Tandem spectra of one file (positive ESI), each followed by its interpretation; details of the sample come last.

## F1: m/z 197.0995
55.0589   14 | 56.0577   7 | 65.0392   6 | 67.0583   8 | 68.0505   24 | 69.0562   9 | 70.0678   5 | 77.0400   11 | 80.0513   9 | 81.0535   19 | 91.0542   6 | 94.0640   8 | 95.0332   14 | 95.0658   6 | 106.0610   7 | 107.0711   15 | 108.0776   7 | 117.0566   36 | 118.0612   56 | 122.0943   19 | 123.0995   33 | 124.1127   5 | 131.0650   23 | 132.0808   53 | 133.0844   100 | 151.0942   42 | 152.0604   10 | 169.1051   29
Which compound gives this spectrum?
Ion formula C10H14NO3+; adduct and structure open. The selected precursor is its M+1 isotope peak. Observed at 981 s.

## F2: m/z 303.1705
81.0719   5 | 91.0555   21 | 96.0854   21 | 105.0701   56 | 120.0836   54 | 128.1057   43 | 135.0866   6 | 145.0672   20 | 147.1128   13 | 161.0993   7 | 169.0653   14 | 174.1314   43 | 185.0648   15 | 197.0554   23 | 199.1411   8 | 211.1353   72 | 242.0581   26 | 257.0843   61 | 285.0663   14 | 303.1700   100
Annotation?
Ion formula C17H23N2O3+; adduct and structure open. This ion alone may not settle the call. Observed at 986 s.

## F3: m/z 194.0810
50.0202   12 | 58.0681   3 | 65.0426   17 | 77.0402   31 | 79.0547   33 <C6H7+> | 107.0511   59 | 135.0435   100 <C8H7O2+> | 166.0902   5
Best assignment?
Tentative composition C10H12NO3+. This spectrum alone may not be enough to confirm it. Estimated probability 0.81. Observed at 987 s.

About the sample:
Source given for the study: vinegar
MS platform: Agilent 5977B,  TripleTOF5600
This injection: material: commercial vinegar
Project: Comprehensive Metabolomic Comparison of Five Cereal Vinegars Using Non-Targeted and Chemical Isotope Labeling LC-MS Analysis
Keywords: GC-MS, LC-MS
Repository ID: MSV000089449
